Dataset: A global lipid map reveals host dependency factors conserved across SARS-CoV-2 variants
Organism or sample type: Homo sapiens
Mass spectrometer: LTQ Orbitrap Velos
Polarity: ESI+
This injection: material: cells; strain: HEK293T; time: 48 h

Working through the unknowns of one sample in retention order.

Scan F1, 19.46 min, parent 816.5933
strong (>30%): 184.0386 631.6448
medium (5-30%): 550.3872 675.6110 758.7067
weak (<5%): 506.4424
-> Best ion formula, uncertain: C48H83NO7P+. A better scan would help confirm this.
Assigned peaks: 675.6110 C47H79O2+; 550.3872 C28H57NO7P+; 184.0386 C4H11NO5P+

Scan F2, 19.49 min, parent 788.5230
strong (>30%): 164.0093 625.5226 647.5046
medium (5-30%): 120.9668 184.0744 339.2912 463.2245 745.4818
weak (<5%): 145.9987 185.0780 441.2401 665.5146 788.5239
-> Best ion formula, uncertain: C43H76NNaO8P+. Likely class: Glycerophospholipids.
Assigned peaks: 788.5239 C43H76NNaO8P+ precursor; 745.4818 C41H71NaO8P+ (loss of C2H5N); 625.5226 C41H69O4+; 463.2245 C23H37NaO6P+; 339.2912 C21H39O3+; 164.0093 C2H8NNaO4P+; 145.9987 C2H6NNaO3P+

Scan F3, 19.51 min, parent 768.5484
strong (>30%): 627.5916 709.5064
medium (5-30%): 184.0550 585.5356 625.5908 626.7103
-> Likely the lipid PE 38:5 (C43H76NO8P, [M+H]+). What was isolated is the M+2 isotope of that ion.

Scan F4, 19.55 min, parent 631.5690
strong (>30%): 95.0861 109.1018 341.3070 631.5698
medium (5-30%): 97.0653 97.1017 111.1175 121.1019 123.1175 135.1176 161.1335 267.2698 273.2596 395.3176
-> Ion C41H75O4+, likely [M+H-H2O]+ of C41H76O5; structure open. Likely class: Glycerolipids.
Assigned peaks: 631.5698 C41H75O4+ precursor; 395.3176 C24H43O4+; 341.3070 C21H41O3+; 273.2596 C20H33+; 267.2698 C18H35O+; 161.1335 C12H17+; 135.1176 C10H15+; 123.1175 C9H15+; 121.1019 C9H13+; 111.1175 C8H15+; 109.1018 C8H13+; 97.1017 C7H13+; 97.0653 C6H9O+; 95.0861 C7H11+

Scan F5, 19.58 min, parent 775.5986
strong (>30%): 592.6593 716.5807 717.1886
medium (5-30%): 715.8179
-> Best ion formula, uncertain: C42H84N2O8P+. Some main peaks are unassigned, so the spectrum may be mixed.

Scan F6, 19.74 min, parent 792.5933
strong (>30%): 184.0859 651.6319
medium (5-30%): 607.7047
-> Best ion formula, uncertain: C46H83NO7P+. A better scan would help confirm this.

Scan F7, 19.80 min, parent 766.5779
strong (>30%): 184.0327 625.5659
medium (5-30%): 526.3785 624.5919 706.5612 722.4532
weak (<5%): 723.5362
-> Best ion formula, uncertain: C44H81NO7P+. Likely class: Glycerophospholipids.
Assigned peaks: 723.5362 C42H76O7P+ (loss of C2H5N)

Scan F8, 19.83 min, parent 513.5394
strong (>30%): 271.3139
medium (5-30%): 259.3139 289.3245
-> Reads as inorganic or metal-containing ion. A better scan would help confirm this.

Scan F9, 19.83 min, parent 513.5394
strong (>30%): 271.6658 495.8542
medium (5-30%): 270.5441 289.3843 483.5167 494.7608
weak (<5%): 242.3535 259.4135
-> Reads as inorganic or metal-containing ion. A better scan would help confirm this.

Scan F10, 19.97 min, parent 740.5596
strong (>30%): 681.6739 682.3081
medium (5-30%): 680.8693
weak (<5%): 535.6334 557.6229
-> Best ion formula, uncertain: C40H80NNaO7P+. A better scan would help confirm this. Some main peaks are unassigned, so the spectrum may be mixed.

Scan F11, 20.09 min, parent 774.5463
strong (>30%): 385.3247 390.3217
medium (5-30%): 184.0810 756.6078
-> Best ion formula, uncertain: C45H77NO7P+. A better scan would help confirm this.

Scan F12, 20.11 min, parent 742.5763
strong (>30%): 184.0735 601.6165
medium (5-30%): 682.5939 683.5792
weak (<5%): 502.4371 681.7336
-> Ion C42H81NO7P+, likely [M+H]+ of C42H80NO7P; structure open. A better scan would help confirm this.
Assigned peaks: 683.5792 C41H80O5P+ (loss of CHNO2); 184.0735 C5H15NO4P+

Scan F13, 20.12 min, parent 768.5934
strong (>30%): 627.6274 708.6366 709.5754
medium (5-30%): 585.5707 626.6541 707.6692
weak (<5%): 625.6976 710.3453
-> Best ion formula, uncertain: C44H83NO7P+.

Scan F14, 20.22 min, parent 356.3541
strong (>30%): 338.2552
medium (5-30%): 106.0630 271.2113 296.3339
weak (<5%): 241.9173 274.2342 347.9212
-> Ion formula C22H46NO2+; adduct and structure open. Some main peaks are unassigned, so the spectrum may be mixed.

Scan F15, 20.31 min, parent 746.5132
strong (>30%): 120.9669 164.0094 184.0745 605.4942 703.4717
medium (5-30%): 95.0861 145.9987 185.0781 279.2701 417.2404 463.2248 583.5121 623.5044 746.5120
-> Best ion formula, uncertain: C41H74NNaO7P+. Likely class: Glycerophospholipids. A better scan would help confirm this.
Assigned peaks: 746.5120 C41H74NNaO7P+ precursor; 703.4717 C39H69NaO7P+ (loss of C2H5N); 583.5121 C39H67O3+; 463.2248 C23H37NaO6P+; 279.2701 C19H35O+; 164.0094 C2H8NNaO4P+; 145.9987 C2H6NNaO3P+; 95.0861 C7H11+

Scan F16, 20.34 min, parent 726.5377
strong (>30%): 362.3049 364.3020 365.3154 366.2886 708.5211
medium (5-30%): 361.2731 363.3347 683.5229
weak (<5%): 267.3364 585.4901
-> Best ion formula, uncertain: C41H75NO7P+. What was isolated is the M+2 isotope of that ion.

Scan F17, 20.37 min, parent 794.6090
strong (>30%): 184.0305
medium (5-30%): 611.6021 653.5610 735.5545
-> Best ion formula, uncertain: C46H85NO7P+. A better scan would help confirm this.

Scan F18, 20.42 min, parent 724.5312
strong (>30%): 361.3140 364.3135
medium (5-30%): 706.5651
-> Ion formula C41H75NO7P+; adduct and structure open. Likely class: Glycerophospholipids. A better scan would help confirm this.

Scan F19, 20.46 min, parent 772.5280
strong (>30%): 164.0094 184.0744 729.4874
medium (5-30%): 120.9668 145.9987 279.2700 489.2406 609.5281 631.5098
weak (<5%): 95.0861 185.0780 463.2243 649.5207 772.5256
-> Best ion formula, uncertain: C43H76NNaO7P+. Likely class: Glycerophospholipids.
Assigned peaks: 772.5256 C43H76NNaO7P+ precursor; 729.4874 C41H71NaO7P+ (loss of C2H5N); 609.5281 C41H69O3+; 489.2406 C25H39NaO6P+; 279.2700 C19H35O+; 164.0094 C2H8NNaO4P+; 145.9987 C2H6NNaO3P+

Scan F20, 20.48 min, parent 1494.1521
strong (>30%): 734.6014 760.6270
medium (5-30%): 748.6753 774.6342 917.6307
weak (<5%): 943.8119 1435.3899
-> Best ion formula, uncertain: C80H164N2NaO16P2+. This ion alone may not settle the call. Some main peaks are unassigned, so the spectrum may be mixed.

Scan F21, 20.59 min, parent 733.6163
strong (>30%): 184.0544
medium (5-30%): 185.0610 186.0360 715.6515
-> Best ion formula, uncertain: C41H84N2O6P+. What was isolated is the M+2 isotope of that ion.

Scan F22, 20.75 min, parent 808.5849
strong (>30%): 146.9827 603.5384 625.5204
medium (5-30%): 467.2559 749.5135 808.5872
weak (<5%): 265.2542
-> Ion formula C44H84NNaO8P+; adduct and structure open. Likely class: Glycerophospholipids.
Assigned peaks: 808.5872 C44H84NNaO8P+ precursor; 749.5135 C41H75NaO8P+ (loss of C3H9N); 603.5384 C39H71O4+; 467.2559 C23H41NaO6P+; 265.2542 C18H33O+; 146.9827 C2H5NaO4P+

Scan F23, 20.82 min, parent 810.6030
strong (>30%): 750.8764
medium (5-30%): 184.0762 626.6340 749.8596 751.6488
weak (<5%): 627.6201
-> Best ion formula, uncertain: C46H85NO8P+. Some main peaks are unassigned, so the spectrum may be mixed.

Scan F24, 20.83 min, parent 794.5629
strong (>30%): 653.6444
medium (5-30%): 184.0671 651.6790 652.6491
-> Best ion formula, uncertain: C45H79NO8P+. What was isolated is the M+2 isotope of that ion.

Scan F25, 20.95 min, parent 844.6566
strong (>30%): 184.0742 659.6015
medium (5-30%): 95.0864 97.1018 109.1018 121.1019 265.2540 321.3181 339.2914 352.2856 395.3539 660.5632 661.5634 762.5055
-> By mass alone: 121.1019 C9H13+, 109.1018 C8H13+, 97.1018 C7H13+, 95.0864 C7H11+.

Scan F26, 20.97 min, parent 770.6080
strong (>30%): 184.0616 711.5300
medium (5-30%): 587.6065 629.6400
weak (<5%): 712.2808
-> Best ion formula, uncertain: C44H85NO7P+.

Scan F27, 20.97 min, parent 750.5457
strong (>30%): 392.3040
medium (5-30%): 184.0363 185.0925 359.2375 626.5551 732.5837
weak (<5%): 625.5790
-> Best ion formula, uncertain: C43H77NO7P+. A better scan would help confirm this.

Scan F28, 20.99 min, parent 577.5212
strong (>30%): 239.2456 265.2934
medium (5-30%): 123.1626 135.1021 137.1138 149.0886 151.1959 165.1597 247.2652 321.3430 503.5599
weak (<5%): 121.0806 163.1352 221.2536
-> Best ion formula, uncertain: C37H69O4+. A better scan would help confirm this. Some main peaks are unassigned, so the spectrum may be mixed.

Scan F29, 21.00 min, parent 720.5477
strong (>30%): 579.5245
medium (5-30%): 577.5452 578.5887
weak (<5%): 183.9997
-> A weak lead: PE 34:1, C39H76NO8P, [M+H]+. What was isolated is the M+2 isotope of that ion.
